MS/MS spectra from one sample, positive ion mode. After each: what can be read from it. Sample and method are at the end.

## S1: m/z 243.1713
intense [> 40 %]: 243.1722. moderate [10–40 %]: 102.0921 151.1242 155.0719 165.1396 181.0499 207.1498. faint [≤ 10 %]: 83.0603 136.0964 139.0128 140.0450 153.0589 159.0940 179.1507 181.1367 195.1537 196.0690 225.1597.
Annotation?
Losses from the precursor: H2O to 225.1597, 2 H2O to 207.1498. By mass alone: 136.0964 C5H14NO3+, 83.0603 C4H7N2+. Elutes at 2.6 min.

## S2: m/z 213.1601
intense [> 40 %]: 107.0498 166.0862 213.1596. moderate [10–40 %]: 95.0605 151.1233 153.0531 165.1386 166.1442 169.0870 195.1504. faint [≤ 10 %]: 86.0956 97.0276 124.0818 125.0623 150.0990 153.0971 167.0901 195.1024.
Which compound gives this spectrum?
Best ion formula, uncertain: C11H21N2O2+. Elutes at 2.6 min.

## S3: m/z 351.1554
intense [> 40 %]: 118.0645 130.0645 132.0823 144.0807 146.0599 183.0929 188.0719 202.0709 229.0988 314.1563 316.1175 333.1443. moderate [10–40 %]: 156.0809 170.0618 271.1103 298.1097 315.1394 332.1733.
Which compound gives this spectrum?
Losses from the precursor: H2O to 333.1443, H2O + NH3 to 316.1175. By mass alone: 156.0809 C11H10N+, 144.0807 C10H10N+, 130.0645 C9H8N+, 118.0645 C8H8N+. Possible markers: 130.0645 (indole methylene). Elutes at 2.6 min.

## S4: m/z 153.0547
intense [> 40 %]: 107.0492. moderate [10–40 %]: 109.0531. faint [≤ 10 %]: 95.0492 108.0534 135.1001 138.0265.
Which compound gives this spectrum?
Losses from the precursor: CH2O2 to 107.0492. Candidate ion formulas, none certain: C8H9O3+ 0.64. Under C8H9O3+: fragment formulas: 107.0492 C7H7O+, 95.0492 C6H7O+. Elutes at 2.7 min.

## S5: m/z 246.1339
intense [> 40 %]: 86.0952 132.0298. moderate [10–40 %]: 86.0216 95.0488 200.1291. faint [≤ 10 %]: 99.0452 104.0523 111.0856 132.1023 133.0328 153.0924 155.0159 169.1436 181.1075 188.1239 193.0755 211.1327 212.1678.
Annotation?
Ion C11H20NO5+, likely [M+H]+ of C11H19NO5; structure open. Class: Carboxylic acids and derivatives. Elutes at 2.7 min.
Ranked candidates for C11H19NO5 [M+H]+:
19% 2-(4-carboxybutanoylamino)-4-methylpentanoic acid, CC(C)CC(NC(=O)CCCC(=O)O)C(=O)O
81% something else
Fragment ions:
181.1075: C7H17O5+ loss of C4H3N
132.1023: C6H14NO2+
132.0298: C4H6NO4+
95.0488: C6H7O+

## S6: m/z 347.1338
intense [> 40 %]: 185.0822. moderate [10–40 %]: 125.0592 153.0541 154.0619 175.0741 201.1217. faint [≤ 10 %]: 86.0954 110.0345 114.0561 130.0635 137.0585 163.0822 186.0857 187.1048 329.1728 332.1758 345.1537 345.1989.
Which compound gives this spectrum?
Ion C15H23O9+, likely [M+H]+ of C15H22O9; structure open. Elutes at 2.7 min.

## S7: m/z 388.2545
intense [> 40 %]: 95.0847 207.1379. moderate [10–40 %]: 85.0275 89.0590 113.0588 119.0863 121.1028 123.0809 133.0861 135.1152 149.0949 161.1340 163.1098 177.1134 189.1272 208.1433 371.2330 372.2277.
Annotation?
[M+NH4]+ of C16H34O9, probably Octaethylene glycol, OCCOCCOCCOCCOCCOCCOCCOCCO. A better scan would help confirm this. Elutes at 2.7 min.
Ranked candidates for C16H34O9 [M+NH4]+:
77% Octaethylene glycol, OCCOCCOCCOCCOCCOCCOCCOCCO
23% something else
Fragment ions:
207.1379: C13H19O2+
189.1272: C13H17O+
133.0861: C6H13O3+
123.0809: C8H11O+
119.0863: C9H11+
113.0588: C6H9O2+
95.0847: C7H11+
89.0590: C4H9O2+
85.0275: C4H5O2+

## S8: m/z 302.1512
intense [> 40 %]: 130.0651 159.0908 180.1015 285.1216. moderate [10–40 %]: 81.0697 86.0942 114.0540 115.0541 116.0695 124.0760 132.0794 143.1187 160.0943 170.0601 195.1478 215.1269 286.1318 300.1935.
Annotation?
[M+H]+ of C16H19N3O3; a weak lead is trp-pro, NC(Cc1c[nH]c2ccccc12)C(=O)N1CCCC1C(=O)O or something close to it. Class: Carboxylic acids and derivatives. Elutes at 2.7 min.
Ranked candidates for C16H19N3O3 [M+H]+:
43% trp-pro, NC(Cc1c[nH]c2ccccc12)C(=O)N1CCCC1C(=O)O
3% NC(Cc1cc2ccccc2[nH]1)C(=O)N1CCCC1C(=O)O
54% something else
Fragment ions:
286.1318: C16H18N2O3+•
180.1015: C10H14NO2+
170.0601: C11H8NO+
159.0908: C10H11N2+
143.1187: C7H15N2O+
130.0651: C9H8N+
124.0760: C7H10NO+
115.0541: C9H7+
114.0540: C5H8NO2+
81.0697: C6H9+

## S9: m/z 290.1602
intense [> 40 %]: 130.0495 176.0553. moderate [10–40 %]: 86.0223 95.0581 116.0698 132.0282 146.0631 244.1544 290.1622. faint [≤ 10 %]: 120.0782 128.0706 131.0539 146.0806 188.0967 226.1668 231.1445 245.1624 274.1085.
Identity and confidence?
Ion C13H24NO6+, likely [M+H]+ of C13H23NO6; structure open. Class: Carboxylic acids and derivatives. Elutes at 2.8 min.
Fragment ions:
290.1622: C13H24NO6+ (precursor)
244.1544: C12H22NO4+ loss of CH2O2
176.0553: C6H10NO5+
146.0806: C6H12NO3+
132.0282: C4H6NO4+
130.0495: C5H8NO3+
128.0706: C6H10NO2+
116.0698: C5H10NO2+

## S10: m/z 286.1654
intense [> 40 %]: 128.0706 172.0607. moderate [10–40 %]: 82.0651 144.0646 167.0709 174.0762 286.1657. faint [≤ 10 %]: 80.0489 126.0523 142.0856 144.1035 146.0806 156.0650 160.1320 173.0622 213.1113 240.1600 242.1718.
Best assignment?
Best ion formula, uncertain: C14H24NO5+. Elutes at 2.8 min.
Fragment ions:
286.1657: C14H24NO5+ (precursor)
240.1600: C13H22NO3+ loss of CH2O2
213.1113: C11H17O4+ loss of C3H7NO
174.0762: C7H12NO4+
172.0607: C7H10NO4+
167.0709: C9H11O3+
156.0650: C7H10NO3+
146.0806: C6H12NO3+
144.0646: C6H10NO3+
142.0856: C7H12NO2+
128.0706: C6H10NO2+
82.0651: C5H8N+
80.0489: C5H6N+

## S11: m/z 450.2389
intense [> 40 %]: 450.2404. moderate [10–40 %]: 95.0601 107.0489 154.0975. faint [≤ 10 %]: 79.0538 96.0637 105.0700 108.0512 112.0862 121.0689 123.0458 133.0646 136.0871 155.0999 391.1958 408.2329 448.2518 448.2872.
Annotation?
By mass alone: 154.0975 C7H12N3O+, 136.0871 C7H10N3+, 112.0862 C5H10N3+, 107.0489 C7H7O+, 105.0700 C8H9+, 95.0601 C5H7N2+, 79.0538 C6H7+. Candidate ion formulas, none certain: C26H32N3O4+ 0.45. Elutes at 2.9 min.

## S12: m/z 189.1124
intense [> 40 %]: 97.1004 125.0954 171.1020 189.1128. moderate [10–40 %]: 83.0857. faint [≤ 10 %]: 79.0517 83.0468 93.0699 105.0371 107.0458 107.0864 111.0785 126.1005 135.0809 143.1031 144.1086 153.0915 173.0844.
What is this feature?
[M+H]+ of C9H16O4; best candidate, uncertain: Azelaic acid, O=C(O)CCCCCCCC(=O)O. Class: Fatty Acyls. Elutes at 3.0 min.
Ranked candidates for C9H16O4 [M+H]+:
69% Azelaic acid, O=C(O)CCCCCCCC(=O)O
31% something else
Fragment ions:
189.1128: C9H17O4+ (precursor)
171.1020: C9H15O3+ loss of H2O
153.0915: C9H13O2+ loss of 2 H2O
135.0809: C9H11O+ loss of 3 H2O
125.0954: C8H13O+ loss of CH2O2 + H2O
107.0864: C8H11+ loss of CH6O4
97.1004: C7H13+ loss of C2H4O4
93.0699: C7H9+ loss of C2H8O4
83.0857: C6H11+

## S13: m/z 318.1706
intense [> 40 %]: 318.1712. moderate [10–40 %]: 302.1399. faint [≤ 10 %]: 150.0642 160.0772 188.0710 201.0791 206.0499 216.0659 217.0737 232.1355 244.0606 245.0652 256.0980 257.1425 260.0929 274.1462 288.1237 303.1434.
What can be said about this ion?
Best ion formula, uncertain: C18H24NO4+. Elutes at 3.0 min.
Fragment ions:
318.1712: C18H24NO4+ (precursor)
302.1399: C17H20NO4+ loss of CH4
288.1237: C16H18NO4+ loss of C2H6
217.0737: C12H11NO3+•
216.0659: C12H10NO3+
188.0710: C11H10NO2+

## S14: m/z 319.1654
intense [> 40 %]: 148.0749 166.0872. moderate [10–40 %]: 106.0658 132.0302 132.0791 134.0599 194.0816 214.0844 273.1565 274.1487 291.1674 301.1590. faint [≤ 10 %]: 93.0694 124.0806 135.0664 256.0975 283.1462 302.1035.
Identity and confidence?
Ion C17H23N2O4+, likely [M+H]+ of C17H22N2O4; structure open. A better scan would help confirm this. Elutes at 3.0 min.
Fragment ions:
256.0975: C15H14NO3+ loss of C2H9NO
194.0816: C10H12NO3+
166.0872: C9H12NO2+
148.0749: C9H10NO+
134.0599: C8H8NO+
106.0658: C7H8N+
93.0694: C7H9+

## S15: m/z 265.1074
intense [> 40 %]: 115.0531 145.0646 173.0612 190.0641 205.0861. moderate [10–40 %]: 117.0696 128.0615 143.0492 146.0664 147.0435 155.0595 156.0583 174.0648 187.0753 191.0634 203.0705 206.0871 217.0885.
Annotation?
Composition C14H17O5+; not identified further. A better scan would help confirm this. Elutes at 3.2 min.

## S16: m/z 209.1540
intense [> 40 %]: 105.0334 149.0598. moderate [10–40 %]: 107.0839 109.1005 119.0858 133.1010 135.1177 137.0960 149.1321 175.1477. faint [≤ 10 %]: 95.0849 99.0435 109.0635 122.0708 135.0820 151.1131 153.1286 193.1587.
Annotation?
Ion C13H21O2+, likely [M+H]+ of C13H20O2; structure open. Elutes at 3.2 min.
Ranked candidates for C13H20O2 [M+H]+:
12% CC(=O)C=CC12OC1(C)CCCC2(C)C
6% CC1=CC(=O)CC(C)(C)C1C=CC(C)O
82% something else
Fragment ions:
149.1321: C11H17+ loss of C2H4O2
137.0960: C9H13O+ loss of C4H8O
135.1177: C10H15+ loss of C3H6O2
133.1010: C10H13+ loss of C3H8O2
119.0858: C9H11+ loss of C4H10O2
109.1005: C8H13+
105.0334: C7H5O+
99.0435: C5H7O2+
95.0849: C7H11+

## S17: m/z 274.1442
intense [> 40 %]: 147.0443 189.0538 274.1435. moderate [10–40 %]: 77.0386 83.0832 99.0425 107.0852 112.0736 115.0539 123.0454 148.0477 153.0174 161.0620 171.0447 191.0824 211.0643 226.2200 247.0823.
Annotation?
Ion C16H20NO3+, likely [M+H]+ of C16H19NO3; structure open. Elutes at 3.3 min.

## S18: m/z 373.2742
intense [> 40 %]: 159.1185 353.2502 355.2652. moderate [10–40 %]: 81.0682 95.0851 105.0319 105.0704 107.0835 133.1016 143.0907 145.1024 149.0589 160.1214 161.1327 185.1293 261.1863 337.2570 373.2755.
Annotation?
Composition C24H37O3+; not identified further. Elutes at 3.6 min.

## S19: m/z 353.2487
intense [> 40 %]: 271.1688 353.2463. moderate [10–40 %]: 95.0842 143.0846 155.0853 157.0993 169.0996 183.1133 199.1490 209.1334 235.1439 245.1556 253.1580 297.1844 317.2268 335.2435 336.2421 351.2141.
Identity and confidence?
Best ion formula, uncertain: C24H33O2+. A better scan would help confirm this. Elutes at 3.6 min.

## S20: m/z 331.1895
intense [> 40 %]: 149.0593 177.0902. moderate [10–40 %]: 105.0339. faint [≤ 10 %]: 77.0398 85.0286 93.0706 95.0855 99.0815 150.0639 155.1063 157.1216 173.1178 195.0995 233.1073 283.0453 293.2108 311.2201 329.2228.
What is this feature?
Best ion formula, uncertain: C18H28NaO4+. A better scan would help confirm this. Elutes at 3.7 min.
Fragment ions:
195.0995: C9H16NaO3+
177.0902: C11H13O2+
173.1178: C9H17O3+
157.1216: C9H17O2+
155.1063: C9H15O2+
149.0593: C9H9O2+
105.0339: C7H5O+
95.0855: C7H11+
93.0706: C7H9+
85.0286: C4H5O2+

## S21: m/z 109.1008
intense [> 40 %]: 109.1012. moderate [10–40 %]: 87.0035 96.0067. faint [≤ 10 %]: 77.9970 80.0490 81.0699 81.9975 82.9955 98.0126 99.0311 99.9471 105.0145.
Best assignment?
Composition C8H13+; not identified further. A better scan would help confirm this. Elutes at 3.7 min.

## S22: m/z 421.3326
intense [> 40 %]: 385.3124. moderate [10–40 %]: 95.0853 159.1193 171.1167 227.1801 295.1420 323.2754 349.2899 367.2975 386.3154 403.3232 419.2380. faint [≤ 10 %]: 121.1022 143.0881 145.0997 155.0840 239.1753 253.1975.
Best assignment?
Composition C26H45O4+; not identified further. Elutes at 3.8 min.

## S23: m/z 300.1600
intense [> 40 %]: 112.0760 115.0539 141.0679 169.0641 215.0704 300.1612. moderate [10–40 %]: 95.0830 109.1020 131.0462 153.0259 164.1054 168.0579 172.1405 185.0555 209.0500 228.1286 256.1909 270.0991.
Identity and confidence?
Ion C18H22NO3+, likely [M+H]+ of C18H21NO3; structure open. Elutes at 3.8 min.

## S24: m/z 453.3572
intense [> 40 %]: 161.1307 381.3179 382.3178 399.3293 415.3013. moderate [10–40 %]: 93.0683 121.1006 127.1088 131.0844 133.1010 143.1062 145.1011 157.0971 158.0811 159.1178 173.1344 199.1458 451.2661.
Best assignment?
Composition C27H49O5+; not identified further. Some main peaks are unassigned, so the spectrum may be mixed. Elutes at 3.9 min.

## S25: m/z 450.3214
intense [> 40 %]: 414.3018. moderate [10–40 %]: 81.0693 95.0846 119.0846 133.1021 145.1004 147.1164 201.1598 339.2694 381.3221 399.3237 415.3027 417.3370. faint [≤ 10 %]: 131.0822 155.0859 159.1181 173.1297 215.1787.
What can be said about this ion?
Ion C26H44NO5+, likely [M+H]+ of C26H43NO5; structure open. Class: Steroids and steroid derivatives. Elutes at 3.9 min.
Ranked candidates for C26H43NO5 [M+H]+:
26% glycodeoxycholic acid, CC(CCC(=O)NCC(=O)O)C1CCC2C3CCC4CC(O)CCC4(C)C3CC(O)C12C
7% Glycohyodeoxycholic acid, CC(CCC(=O)NCC(=O)O)C1CCC2C3CC(O)C4CC(O)CCC4(C)C3CCC12C
4% CC(CCC(=O)O)C1CCC2C3C(O)CC4CC(O)CC(C(=O)CN)C4(C)C3CCC12C
63% something else
Fragment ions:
414.3018: C26H40NO3+ loss of 2 H2O
339.2694: C24H35O+
215.1787: C16H23+
155.0859: C12H11+
147.1164: C11H15+
145.1004: C11H13+
133.1021: C10H13+
119.0846: C9H11+
95.0846: C7H11+
81.0693: C6H9+

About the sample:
Sample origin: Homo sapiens
MS platform: maXis
This injection: extract: 90% EtOH; treatment: antibiotic use within <1 month; material: stool; clinical group: vaginal birth
Study: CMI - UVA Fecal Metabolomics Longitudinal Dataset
